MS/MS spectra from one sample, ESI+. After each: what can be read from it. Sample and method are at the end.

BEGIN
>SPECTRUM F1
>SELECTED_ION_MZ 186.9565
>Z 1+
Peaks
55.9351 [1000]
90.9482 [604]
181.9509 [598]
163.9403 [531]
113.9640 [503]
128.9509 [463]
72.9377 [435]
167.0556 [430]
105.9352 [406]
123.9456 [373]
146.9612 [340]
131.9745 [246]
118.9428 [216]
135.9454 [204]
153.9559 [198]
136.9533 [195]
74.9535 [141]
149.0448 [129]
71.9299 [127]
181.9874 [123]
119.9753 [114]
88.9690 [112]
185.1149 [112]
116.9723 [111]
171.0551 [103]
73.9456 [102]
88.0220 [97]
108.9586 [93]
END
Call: Likely inorganic or metal-containing ion. (p = 0.80). Retention time: 258 s.

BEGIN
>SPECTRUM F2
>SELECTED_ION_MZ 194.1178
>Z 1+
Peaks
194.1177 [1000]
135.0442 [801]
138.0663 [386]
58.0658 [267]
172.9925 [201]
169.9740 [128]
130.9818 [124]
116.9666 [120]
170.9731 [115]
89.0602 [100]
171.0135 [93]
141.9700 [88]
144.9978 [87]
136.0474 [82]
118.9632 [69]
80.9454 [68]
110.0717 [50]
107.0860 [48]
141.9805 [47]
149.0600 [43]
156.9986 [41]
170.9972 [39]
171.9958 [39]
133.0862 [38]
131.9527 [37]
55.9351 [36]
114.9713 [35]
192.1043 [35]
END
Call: Likely formula C11H15NO2 ([M+H]+, ion C11H16NO2+). Retention time: 258 s.

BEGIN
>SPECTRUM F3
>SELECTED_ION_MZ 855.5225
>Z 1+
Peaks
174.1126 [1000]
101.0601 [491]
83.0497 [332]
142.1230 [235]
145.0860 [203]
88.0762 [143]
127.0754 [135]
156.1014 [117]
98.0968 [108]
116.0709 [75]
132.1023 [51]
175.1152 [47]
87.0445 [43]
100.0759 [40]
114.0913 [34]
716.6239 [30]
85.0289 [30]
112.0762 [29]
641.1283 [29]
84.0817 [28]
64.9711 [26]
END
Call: [M+H]+ of C44H74N2O14; a weak lead is C=COC1C(O)CC(=O)OC(C)CC=CC=CC(OC2CCC(N(C)C)C(C)O2)C(C)CC(CC=O)C1OC1OC(C)C(OC2CC(C)(O)C(O)C(C)O2)C(N(C)C)C1O or something close to it. (p = 0.53). Retention time: 259 s.
Fragment ions: 174.1126 C8H16NO3+ | 156.1014 C8H14NO2+ | 145.0860 C7H13O3+ | 142.1230 C8H16NO+ | 132.1023 C6H14NO2+ | 127.0754 C7H11O2+ | 116.0709 C5H10NO2+ | 101.0601 C5H9O2+ | 98.0968 C6H12N+ | 88.0762 C4H10NO+ | 87.0445 C4H7O2+ | 83.0497 C5H7O+
Chance of each structure for C44H74N2O14 [M+H]+: C=COC1C(O)CC(=O)OC(C)CC=CC=CC(OC2CCC(N(C)C)C(C)O2)C(C)CC(CC=O)C1OC1OC(C)C(OC2CC(C)(O)C(O)C(C)O2)C(N(C)C)C1O (0.35) | 17-Methylenespiramycin, C=C(C=O)C1CC(C)C(OC2CCC(N(C)C)C(C)O2)C=CC=CCC(C)OC(=O)CC(O)C(OC)C1OC1OC(C)C(OC2CC(C)(O)C(O)C(C)O2)C(N(C)C)C1O (0.29) | CC(=O)OC1CC(=O)OC(C)CC=CC=CC(OC2CCC(N(C)C)C(C)O2)C(C)CC(CC=O)C(OC2OC(C)C(OC3CC(C)(O)C(O)C(C)O3)C(N(C)C)C2O)C1 (0.03) | other (0.33)

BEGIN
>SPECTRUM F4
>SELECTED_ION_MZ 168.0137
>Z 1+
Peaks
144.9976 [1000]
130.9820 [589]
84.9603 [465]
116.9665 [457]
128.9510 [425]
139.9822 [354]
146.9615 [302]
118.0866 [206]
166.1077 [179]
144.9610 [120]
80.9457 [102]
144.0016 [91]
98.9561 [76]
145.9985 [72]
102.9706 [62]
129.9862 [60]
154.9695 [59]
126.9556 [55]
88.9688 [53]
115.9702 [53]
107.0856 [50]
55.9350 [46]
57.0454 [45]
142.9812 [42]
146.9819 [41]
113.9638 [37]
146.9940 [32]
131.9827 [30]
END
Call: Likely inorganic or metal-containing ion. (p = 0.80). Retention time: 260 s.

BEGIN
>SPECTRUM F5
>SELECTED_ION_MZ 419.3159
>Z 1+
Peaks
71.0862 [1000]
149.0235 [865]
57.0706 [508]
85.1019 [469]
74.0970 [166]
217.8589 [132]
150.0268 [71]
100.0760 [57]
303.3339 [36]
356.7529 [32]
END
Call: Likely formula C26H42O4 ([M+H]+, ion C26H43O4+). (p = 0.97). Retention time: 260 s.
Fragment ions: 149.0235 C8H5O3+ | 85.1019 C6H13+ | 71.0862 C5H11+ | 57.0706 C4H9+
Chance of each structure for C26H42O4 [M+H]+: Diisononyl phthalate, CC(C)CCCCCCOC(=O)c1ccccc1C(=O)OCCCCCCC(C)C (0.30) | Bis(3,5,5-trimethylhexyl) phthalate, CC(CCOC(=O)c1ccccc1C(=O)OCCC(C)CC(C)(C)C)CC(C)(C)C (0.05) | bis(2,4-dimethylheptyl) benzene-1,2-dicarboxylate, CCCC(C)CC(C)COC(=O)c1ccccc1C(=O)OCC(C)CC(C)CCC (0.03) | other (0.62)

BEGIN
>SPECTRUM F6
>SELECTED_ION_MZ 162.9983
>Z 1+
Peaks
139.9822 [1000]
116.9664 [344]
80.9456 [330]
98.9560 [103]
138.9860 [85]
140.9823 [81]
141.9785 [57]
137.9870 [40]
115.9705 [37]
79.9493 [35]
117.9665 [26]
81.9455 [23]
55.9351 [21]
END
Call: Likely inorganic or metal-containing ion. (p = 0.80). Retention time: 261 s.

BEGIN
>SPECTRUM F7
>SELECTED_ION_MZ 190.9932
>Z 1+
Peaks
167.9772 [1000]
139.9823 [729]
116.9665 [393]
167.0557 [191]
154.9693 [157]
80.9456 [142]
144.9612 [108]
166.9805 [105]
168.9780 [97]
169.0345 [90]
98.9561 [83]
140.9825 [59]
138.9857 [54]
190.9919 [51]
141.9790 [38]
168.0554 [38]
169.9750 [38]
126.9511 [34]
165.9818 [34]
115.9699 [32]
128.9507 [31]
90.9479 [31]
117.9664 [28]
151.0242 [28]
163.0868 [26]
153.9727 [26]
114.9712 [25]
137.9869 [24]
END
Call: Likely inorganic or metal-containing ion. (p = 0.80). Retention time: 261 s.

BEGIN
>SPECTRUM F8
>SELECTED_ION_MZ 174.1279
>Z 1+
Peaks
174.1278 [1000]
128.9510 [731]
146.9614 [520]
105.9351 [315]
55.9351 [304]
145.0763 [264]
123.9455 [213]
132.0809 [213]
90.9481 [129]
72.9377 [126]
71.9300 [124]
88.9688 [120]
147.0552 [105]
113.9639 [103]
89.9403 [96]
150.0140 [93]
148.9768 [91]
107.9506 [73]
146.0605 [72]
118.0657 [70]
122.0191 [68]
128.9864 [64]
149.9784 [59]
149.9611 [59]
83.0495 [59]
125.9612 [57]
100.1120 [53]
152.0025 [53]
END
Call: Tentative composition C12H16N+. Some main peaks are unassigned, so the spectrum may be mixed. Retention time: 262 s.

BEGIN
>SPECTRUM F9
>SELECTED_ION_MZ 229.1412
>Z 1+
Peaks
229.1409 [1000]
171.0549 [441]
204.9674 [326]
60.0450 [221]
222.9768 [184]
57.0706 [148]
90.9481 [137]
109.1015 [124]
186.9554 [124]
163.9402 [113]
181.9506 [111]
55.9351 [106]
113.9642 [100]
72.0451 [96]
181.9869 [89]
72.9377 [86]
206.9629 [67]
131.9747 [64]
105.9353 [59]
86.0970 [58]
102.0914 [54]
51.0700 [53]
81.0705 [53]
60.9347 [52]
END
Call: Low-mass fragments fit 86.0970 C5H12N+. Retention time: 262 s.

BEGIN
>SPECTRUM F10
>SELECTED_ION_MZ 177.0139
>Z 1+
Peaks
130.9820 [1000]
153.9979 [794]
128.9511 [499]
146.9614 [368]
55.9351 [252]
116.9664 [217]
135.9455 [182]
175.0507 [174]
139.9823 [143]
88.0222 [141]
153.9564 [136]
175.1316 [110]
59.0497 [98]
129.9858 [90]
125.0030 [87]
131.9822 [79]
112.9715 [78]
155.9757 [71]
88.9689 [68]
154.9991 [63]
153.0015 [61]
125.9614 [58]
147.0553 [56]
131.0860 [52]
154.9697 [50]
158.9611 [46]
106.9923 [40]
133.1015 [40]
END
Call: Likely inorganic or metal-containing ion. This scan alone may not settle the call. (p = 0.78). Retention time: 263 s.

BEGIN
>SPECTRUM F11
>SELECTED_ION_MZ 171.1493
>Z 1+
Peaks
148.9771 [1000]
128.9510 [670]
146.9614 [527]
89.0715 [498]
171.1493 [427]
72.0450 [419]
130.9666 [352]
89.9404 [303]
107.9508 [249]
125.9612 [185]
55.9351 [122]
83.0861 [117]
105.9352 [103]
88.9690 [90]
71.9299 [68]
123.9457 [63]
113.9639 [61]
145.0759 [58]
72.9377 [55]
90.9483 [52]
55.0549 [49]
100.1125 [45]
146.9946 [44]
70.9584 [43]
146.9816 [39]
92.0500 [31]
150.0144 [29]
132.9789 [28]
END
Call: Likely formula C9H18N2O ([M+H]+, ion C9H19N2O+). Some main peaks are unassigned, so the spectrum may be mixed. Retention time: 263 s.

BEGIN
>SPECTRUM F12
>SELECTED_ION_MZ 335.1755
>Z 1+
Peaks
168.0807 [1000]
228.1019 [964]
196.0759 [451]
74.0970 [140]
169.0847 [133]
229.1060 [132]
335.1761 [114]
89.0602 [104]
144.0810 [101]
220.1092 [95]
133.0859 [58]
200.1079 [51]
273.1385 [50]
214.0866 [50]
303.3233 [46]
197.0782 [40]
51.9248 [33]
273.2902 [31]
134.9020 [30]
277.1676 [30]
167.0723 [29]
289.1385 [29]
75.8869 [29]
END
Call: Likely formula C21H22N2O2 ([M+H]+, ion C21H23N2O2+). (p = 0.83). Retention time: 263 s.
Fragment ions: 335.1761 precursor | 273.1385 C19H17N2+ (C2H6O2 lost) | 228.1019 C14H14NO2+ (C7H9N lost) | 214.0866 C13H12NO2+ (C8H11N lost) | 200.1079 C13H14NO+ (C8H9NO lost) | 196.0759 C13H10NO+ (C8H13NO lost) | 168.0807 C12H10N+ (C9H13NO2 lost) | 144.0810 C10H10N+ (C11H13NO2 lost) | 74.0970 C4H12N+
Chance of each structure: C=C(C(=O)OC)c1[nH]c2ccccc2c1CC[n+]1cccc(CC)c1 as [M]+ (0.06) | Lochnericine, CCC12CC(C(=O)OC)=C3Nc4ccccc4C34CCN(CC3OC31)C42 as [M+H-H2O]+ (0.05) | C=CC12C=CCN3CCC4(C(=C(C(=O)OC)C1)Nc1ccccc14)C32 as [M+H]+ (0.04) | other (0.85)

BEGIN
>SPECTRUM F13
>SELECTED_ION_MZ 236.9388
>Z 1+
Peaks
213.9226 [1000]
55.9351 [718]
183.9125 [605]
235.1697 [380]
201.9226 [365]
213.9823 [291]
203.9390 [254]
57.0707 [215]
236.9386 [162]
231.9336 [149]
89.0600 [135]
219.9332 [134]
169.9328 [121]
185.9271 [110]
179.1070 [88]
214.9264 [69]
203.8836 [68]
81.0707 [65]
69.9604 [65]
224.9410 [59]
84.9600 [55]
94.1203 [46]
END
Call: Likely inorganic or metal-containing ion. (p = 0.80). Retention time: 264 s.

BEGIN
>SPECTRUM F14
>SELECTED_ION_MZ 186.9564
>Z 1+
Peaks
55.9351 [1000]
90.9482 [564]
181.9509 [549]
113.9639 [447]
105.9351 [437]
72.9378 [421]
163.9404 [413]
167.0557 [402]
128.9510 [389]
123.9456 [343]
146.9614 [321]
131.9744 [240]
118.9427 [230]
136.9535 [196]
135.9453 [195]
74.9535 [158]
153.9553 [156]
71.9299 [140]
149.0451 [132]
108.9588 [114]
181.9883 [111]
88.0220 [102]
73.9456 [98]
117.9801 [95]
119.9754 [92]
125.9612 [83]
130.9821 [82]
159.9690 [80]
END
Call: Likely inorganic or metal-containing ion. (p = 0.80). Retention time: 264 s.

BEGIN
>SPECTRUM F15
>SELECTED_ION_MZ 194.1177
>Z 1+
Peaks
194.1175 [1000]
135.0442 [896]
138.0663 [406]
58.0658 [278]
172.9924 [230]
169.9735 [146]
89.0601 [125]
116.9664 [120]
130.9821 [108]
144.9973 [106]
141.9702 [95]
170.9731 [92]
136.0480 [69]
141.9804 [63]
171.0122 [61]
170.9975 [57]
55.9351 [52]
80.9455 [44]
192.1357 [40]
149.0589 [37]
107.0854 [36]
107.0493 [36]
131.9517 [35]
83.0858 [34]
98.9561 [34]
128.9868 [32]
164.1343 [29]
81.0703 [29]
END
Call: Likely formula C11H15NO2 ([M+H]+, ion C11H16NO2+). Retention time: 264 s.

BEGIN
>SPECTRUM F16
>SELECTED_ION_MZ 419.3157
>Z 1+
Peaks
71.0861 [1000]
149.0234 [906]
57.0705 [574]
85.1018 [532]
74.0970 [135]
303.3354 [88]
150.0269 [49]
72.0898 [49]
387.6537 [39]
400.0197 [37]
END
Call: Likely formula C26H42O4 ([M+H]+, ion C26H43O4+). (p = 0.98). Retention time: 266 s.
Fragment ions: 149.0234 C8H5O3+ | 85.1018 C6H13+ | 71.0861 C5H11+ | 57.0705 C4H9+
Chance of each structure for C26H42O4 [M+H]+: Diisononyl phthalate, CC(C)CCCCCCOC(=O)c1ccccc1C(=O)OCCCCCCC(C)C (0.30) | Bis(3,5,5-trimethylhexyl) phthalate, CC(CCOC(=O)c1ccccc1C(=O)OCCC(C)CC(C)(C)C)CC(C)(C)C (0.05) | bis(2,4-dimethylheptyl) benzene-1,2-dicarboxylate, CCCC(C)CC(C)COC(=O)c1ccccc1C(=O)OCC(C)CC(C)CCC (0.03) | other (0.62)

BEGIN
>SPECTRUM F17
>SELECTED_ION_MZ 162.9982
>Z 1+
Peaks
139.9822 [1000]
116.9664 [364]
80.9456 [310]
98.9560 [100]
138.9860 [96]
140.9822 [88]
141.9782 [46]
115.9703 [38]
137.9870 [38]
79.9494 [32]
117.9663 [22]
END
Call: Likely inorganic or metal-containing ion. (p = 0.80). Retention time: 267 s.

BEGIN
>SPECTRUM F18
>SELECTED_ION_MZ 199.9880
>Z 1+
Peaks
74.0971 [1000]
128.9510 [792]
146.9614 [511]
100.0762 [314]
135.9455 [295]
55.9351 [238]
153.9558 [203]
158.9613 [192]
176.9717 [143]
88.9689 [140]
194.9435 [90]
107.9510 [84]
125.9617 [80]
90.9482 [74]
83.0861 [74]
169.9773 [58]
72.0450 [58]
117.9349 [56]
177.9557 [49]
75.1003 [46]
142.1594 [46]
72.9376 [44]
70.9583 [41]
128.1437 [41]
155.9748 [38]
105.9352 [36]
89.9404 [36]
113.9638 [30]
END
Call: Likely inorganic or metal-containing ion. (p = 0.80). Retention time: 267 s.

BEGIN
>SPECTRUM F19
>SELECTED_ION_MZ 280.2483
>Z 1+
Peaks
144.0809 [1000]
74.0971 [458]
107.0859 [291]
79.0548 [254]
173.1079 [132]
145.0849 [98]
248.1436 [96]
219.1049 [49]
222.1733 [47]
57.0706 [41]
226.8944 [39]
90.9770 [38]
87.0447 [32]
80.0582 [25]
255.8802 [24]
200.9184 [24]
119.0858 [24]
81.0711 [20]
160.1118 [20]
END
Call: Low-mass fragments fit 79.0548 C6H7+. Retention time: 267 s.

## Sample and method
MS platform: Q Exactive HF
Preparation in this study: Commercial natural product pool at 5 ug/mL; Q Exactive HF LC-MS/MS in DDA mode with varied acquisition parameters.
Dose: 5 ug/mL
Method: DDA, isolation window setting 4
Material: commercial natural products pool
Project: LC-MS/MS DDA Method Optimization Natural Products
